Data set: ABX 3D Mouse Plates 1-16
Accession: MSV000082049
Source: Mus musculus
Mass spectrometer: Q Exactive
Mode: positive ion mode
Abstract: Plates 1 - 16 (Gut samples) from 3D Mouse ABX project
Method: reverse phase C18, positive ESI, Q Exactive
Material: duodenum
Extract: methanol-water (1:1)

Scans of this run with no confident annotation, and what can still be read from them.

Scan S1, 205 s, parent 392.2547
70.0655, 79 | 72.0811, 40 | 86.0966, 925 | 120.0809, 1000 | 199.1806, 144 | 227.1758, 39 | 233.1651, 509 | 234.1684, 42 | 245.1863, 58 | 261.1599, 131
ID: Tentatively Leu-Ile-Phe, CCC(C)C(NC(=O)C(N)CC(C)C)C(=O)NC(Cc1ccccc1)C(=O)O or a related isomer (C21H33N3O4, [M+H]+).
Possible structures for C21H33N3O4 [M+H]+ (probability): 14% Leu-Leu-Phe, CC(C)CC(N)C(=O)NC(CC(C)C)C(=O)NC(Cc1ccccc1)C(=O)O | 5% Ile-Leu-Phe, CCC(C)C(N)C(=O)NC(CC(C)C)C(=O)NC(Cc1ccccc1)C(=O)O | 4% Ile-Ile-Phe, CCC(C)C(N)C(=O)NC(C(=O)NC(Cc1ccccc1)C(=O)O)C(C)CC | 3% Leu-Ile-Phe, CCC(C)C(NC(=O)C(N)CC(C)C)C(=O)NC(Cc1ccccc1)C(=O)O | 74% none of these
Peak formulas, by exact mass: m/z 70.0655 C4H8N+ | m/z 86.0966 C5H12N+ | m/z 120.0809 C8H10N+ | m/z 199.1806 C11H23N2O+ | m/z 233.1651 C14H21N2O+ | m/z 245.1863 C12H25N2O3+ | m/z 261.1599 C15H21N2O2+

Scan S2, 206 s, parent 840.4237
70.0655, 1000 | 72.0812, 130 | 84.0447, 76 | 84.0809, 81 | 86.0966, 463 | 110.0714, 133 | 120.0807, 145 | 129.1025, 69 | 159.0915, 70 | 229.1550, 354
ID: Small ions: 159.0915 C10H11N2+, 120.0807 C8H10N+, 110.0714 C5H8N3+, 86.0966 C5H12N+, 84.0809 C5H10N+, 84.0447 C4H6NO+, 72.0812 C4H10N+, 70.0655 C4H8N+. Possible markers: 86.0966 (leucine or isoleucine immonium), 70.0655 (proline immonium).

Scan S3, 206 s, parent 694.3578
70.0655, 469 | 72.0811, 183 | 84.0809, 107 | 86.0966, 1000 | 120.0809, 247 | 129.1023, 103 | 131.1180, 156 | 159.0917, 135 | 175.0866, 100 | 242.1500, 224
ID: Small ions: 159.0917 C10H11N2+, 131.1180 C6H15N2O+, 120.0809 C8H10N+, 86.0966 C5H12N+, 84.0809 C5H10N+, 72.0811 C4H10N+, 70.0655 C4H8N+. Possible markers: 120.0809 (phenylalanine immonium), 86.0966 (leucine or isoleucine immonium), 70.0655 (proline immonium).

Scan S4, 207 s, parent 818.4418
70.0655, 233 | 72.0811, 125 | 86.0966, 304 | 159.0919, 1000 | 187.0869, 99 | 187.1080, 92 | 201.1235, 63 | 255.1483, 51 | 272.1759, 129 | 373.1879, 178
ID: Ion formula probably C38H60N9O11+.
Peak formulas, by exact mass: m/z 70.0655 C4H8N+ | m/z 72.0811 C4H10N+ | m/z 86.0966 C5H12N+ | m/z 159.0919 C10H11N2+ | m/z 187.0869 C11H11N2O+ | m/z 187.1080 C8H15N2O3+ | m/z 201.1235 C9H17N2O3+ | m/z 272.1759 C16H22N3O+

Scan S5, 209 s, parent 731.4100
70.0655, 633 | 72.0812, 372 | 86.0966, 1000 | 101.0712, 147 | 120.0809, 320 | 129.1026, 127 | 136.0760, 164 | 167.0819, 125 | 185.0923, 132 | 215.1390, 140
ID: Ion formula probably C35H55N8O9+. This scan alone may not settle the call.
Possible structures for C35H54N8O9 [M+H]+ (probability): 17% CC(C)CC(N)C(=O)N1CCCC1C(=O)NC(Cc1ccccc1)C(=O)NC(CC(N)=O)C(=O)NC(CCC(N)=O)C(=O)NC(CC(C)C)C(=O)O | 83% none of these
Peak formulas, by exact mass: m/z 70.0655 C4H8N+ | m/z 72.0812 C4H10N+ | m/z 86.0966 C5H12N+ | m/z 101.0712 C4H9N2O+ | m/z 120.0809 C8H10N+ | m/z 136.0760 C8H10NO+ | m/z 167.0819 C8H11N2O2+ | m/z 185.0923 C8H13N2O3+ | m/z 215.1390 C10H19N2O3+

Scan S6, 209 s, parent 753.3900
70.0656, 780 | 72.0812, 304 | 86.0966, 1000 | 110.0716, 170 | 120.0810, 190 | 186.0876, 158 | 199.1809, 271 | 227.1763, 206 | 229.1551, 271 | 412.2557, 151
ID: Small ions: 120.0810 C8H10N+, 110.0716 C5H8N3+, 86.0966 C5H12N+, 72.0812 C4H10N+, 70.0656 C4H8N+. Possible markers: 120.0810 (phenylalanine immonium), 110.0716 (histidine immonium), 86.0966 (leucine or isoleucine immonium).

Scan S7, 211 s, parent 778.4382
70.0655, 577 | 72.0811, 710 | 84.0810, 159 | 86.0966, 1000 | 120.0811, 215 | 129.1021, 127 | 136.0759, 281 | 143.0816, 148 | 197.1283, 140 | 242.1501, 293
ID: Ion formula probably C37H60N7O11+.
Peak formulas, by exact mass: m/z 70.0655 C4H8N+ | m/z 72.0811 C4H10N+ | m/z 84.0810 C5H10N+ | m/z 86.0966 C5H12N+ | m/z 120.0811 C8H10N+ | m/z 136.0759 C8H10NO+ | m/z 143.0816 C6H11N2O2+ | m/z 197.1283 C10H17N2O2+ | m/z 242.1501 C11H20N3O3+

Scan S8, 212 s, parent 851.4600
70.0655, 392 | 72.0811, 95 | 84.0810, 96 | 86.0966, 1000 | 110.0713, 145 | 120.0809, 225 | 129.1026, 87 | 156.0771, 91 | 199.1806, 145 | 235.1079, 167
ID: Small ions: 156.0771 C6H10N3O2+, 120.0809 C8H10N+, 110.0713 C5H8N3+, 86.0966 C5H12N+, 84.0810 C5H10N+, 72.0811 C4H10N+, 70.0655 C4H8N+. Possible markers: 120.0809 (phenylalanine immonium), 86.0966 (leucine or isoleucine immonium), 70.0655 (proline immonium).

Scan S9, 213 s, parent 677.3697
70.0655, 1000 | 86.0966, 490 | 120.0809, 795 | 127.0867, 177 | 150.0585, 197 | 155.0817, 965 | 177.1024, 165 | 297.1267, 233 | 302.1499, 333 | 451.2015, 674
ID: Ion formula probably C33H53N6O7S+.
Peak formulas, by exact mass: m/z 70.0655 C4H8N+ | m/z 86.0966 C5H12N+ | m/z 120.0809 C8H10N+ | m/z 127.0867 C6H11N2O+ | m/z 150.0585 C5H12NO2S+ | m/z 155.0817 C7H11N2O2+ | m/z 177.1024 C10H13N2O+ | m/z 451.2015 C21H31N4O5S+

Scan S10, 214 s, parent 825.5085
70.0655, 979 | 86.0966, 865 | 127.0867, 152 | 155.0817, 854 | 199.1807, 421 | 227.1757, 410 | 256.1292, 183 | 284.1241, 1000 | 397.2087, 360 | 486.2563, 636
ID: Ion formula probably C39H69N8O11+.
Peak formulas, by exact mass: m/z 70.0655 C4H8N+ | m/z 86.0966 C5H12N+ | m/z 127.0867 C6H11N2O+ | m/z 155.0817 C7H11N2O2+ | m/z 199.1807 C11H23N2O+ | m/z 227.1757 C12H23N2O2+ | m/z 256.1292 C11H18N3O4+ | m/z 284.1241 C12H18N3O5+ | m/z 486.2563 C21H36N5O8+

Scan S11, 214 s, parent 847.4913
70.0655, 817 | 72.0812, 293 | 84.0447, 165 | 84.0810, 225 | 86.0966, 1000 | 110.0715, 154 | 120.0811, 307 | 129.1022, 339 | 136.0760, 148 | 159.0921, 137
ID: Ion formula probably C39H68N8NaO11+. This ion alone may not settle the call.
Peak formulas, by exact mass: m/z 70.0655 C4H8N+ | m/z 72.0812 C4H10N+ | m/z 84.0447 C4H6NO+ | m/z 84.0810 C5H10N+ | m/z 86.0966 C5H12N+ | m/z 110.0715 C5H8N3+ | m/z 120.0811 C8H10N+ | m/z 136.0760 C8H10NO+ | m/z 159.0921 C10H11N2+

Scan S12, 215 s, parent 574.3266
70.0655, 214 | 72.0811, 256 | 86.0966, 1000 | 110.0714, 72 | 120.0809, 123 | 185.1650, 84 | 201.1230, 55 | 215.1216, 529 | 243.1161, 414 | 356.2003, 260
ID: Ion formula probably C26H48N5O7S+.
Peak formulas, by exact mass: m/z 70.0655 C4H8N+ | m/z 72.0811 C4H10N+ | m/z 86.0966 C5H12N+ | m/z 110.0714 C5H8N3+ | m/z 120.0809 C8H10N+ | m/z 185.1650 C10H21N2O+ | m/z 201.1230 C9H17N2O3+ | m/z 215.1216 C10H19N2OS+ | m/z 356.2003 C17H30N3O3S+

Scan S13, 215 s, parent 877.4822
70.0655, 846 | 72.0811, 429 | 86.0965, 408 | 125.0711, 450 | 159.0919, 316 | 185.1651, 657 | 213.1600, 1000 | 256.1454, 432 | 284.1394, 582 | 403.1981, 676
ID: [M+H]+ of C45H64N8O10; probably Spinorphin, CC(C)CC(N)C(=O)NC(C(=O)NC(C(=O)NC(Cc1ccc(O)cc1)C(=O)N1CCCC1C(=O)NC(Cc1c[nH]c2ccccc12)C(=O)NC(C(=O)O)C(C)O)C(C)C)C(C)C or a near isomer. Likely class: Polypeptides.
Possible structures for C45H64N8O10 [M+H]+ (probability): 72% Spinorphin, CC(C)CC(N)C(=O)NC(C(=O)NC(C(=O)NC(Cc1ccc(O)cc1)C(=O)N1CCCC1C(=O)NC(Cc1c[nH]c2ccccc12)C(=O)NC(C(=O)O)C(C)O)C(C)C)C(C)C | 28% none of these
Peak formulas, by exact mass: m/z 70.0655 C4H8N+ | m/z 72.0811 C4H10N+ | m/z 86.0965 C5H12N+ | m/z 125.0711 C6H9N2O+ | m/z 159.0919 C10H11N2+ | m/z 185.1651 C10H21N2O+ | m/z 213.1600 C11H21N2O2+ | m/z 256.1454 C15H18N3O+ | m/z 284.1394 C16H18N3O2+

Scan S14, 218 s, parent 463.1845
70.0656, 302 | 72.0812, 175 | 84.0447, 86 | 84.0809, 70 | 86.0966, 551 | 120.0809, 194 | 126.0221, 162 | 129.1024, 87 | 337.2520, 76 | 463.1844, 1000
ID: Tentatively Diferuloyl putrescine, COc1cc(C=CC(=O)NCCCCNC(=O)C=Cc2ccc(O)c(OC)c2)ccc1O (C24H28N2O6, [M+Na]+).
Possible structures for C24H28N2O6 [M+Na]+ (probability): 65% Diferuloyl putrescine, COc1cc(C=CC(=O)NCCCCNC(=O)C=Cc2ccc(O)c(OC)c2)ccc1O | 5% COc1ccc(C=CC(=O)NCCCCNC(=O)C=Cc2ccc(OC)c(O)c2)cc1O | 30% none of these
Peak formulas, by exact mass: m/z 70.0656 C4H8N+ | m/z 72.0812 C4H10N+ | m/z 84.0447 C4H6NO+ | m/z 84.0809 C5H10N+ | m/z 86.0966 C5H12N+ | m/z 120.0809 C8H10N+ | m/z 463.1844 C24H28N2NaO6+ (precursor)

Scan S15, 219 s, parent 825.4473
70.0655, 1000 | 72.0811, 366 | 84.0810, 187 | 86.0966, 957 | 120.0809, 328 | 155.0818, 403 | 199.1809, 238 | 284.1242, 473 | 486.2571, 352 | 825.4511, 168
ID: Ion formula probably C41H61N8O10+. This scan alone may not settle the call.
Peak formulas, by exact mass: m/z 70.0655 C4H8N+ | m/z 72.0811 C4H10N+ | m/z 84.0810 C5H10N+ | m/z 86.0966 C5H12N+ | m/z 120.0809 C8H10N+ | m/z 155.0818 C7H11N2O2+ | m/z 199.1809 C11H23N2O+ | m/z 284.1242 C12H18N3O5+ | m/z 486.2571 C21H36N5O8+ | m/z 825.4511 C41H61N8O10+ (precursor)
